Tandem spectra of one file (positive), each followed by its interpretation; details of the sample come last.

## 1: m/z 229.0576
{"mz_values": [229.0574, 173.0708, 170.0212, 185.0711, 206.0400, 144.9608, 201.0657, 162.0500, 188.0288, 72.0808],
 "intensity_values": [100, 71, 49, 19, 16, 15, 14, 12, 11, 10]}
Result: Small ions: 72.0808 C4H10N+. RT = 7.4 min

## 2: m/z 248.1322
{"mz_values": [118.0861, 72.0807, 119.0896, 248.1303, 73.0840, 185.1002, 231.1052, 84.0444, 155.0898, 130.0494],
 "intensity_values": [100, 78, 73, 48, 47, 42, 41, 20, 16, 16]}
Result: The ion is C10H19N2O5+. The selected precursor is its M+1 isotope peak. RT = 7.4 min

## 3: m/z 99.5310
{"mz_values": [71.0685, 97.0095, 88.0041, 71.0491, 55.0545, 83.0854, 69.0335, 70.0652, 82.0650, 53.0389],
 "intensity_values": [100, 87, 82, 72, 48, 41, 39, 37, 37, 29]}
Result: Unknown. RT = 7.4 min

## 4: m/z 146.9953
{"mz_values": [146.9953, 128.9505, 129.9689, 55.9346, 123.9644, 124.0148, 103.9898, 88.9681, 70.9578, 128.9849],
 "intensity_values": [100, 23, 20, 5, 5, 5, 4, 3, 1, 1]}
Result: The ion is C4H4ClN2O2+. RT = 7.4 min

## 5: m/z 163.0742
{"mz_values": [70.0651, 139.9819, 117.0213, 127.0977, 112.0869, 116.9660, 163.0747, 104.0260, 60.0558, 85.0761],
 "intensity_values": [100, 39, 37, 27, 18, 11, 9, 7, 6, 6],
 "assignment": ["C4H8N+ (loss of CH4ClN3)", "", "C4H6ClN2+ (loss of CH6N2)", "C5H11N4+ (loss of HCl)", "C5H10N3+ (loss of H2ClN)", "", "C5H12ClN4+ precursor", "C4H7ClN+ (loss of CH5N3)", "", "C4H9N2+ (loss of CH3ClN2)"]}
Result: Best ion formula, uncertain: C5H12ClN4+. RT = 7.4 min

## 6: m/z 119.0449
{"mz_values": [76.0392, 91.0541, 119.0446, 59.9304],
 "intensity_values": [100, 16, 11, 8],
 "assignment": ["C2H6NO2+ (loss of HNCO)", "", "C3H7N2O3+ precursor", ""]}
Result: [M+H]+ of C3H6N2O3; a weak lead is Hydantoic acid, NC(=O)NCC(=O)O or something close to it. Likely class: Carboxylic acids and derivatives. RT = 7.4 min.
Possible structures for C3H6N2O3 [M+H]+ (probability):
  Hydantoic acid, NC(=O)NCC(=O)O (46%)
  not listed (54%)

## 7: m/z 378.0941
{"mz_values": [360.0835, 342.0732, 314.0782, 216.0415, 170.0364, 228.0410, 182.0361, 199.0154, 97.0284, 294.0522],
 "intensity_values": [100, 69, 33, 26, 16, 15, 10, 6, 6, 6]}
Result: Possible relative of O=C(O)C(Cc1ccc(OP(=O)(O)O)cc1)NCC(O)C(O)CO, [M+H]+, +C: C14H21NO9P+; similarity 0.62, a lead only. Candidate ion formulas, none certain: C19H17NNaO6+ (score 0.45, explains 84%); C14H21NO9P+ (score 0.28, explains 84%); C16H21KNO7+ (score 0.25, explains 84%). Losses from the precursor: H2O to 360.0835, 2 H2O to 342.0732, CH2O2 + H2O to 314.0782, C6H10O5 to 216.0415. Small ions: 97.0284 C5H5O2+. RT = 7.4 min

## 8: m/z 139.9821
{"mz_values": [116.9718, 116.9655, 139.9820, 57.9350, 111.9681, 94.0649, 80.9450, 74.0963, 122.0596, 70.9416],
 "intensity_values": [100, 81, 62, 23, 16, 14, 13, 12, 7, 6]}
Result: Likely inorganic or metal-containing ion. RT = 7.4 min

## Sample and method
Sample origin: Homo sapiens
This injection: material: serum (reference material SRM 909c); method: LC-MS/MS positive, data-dependent MS2 setting IE2
Study: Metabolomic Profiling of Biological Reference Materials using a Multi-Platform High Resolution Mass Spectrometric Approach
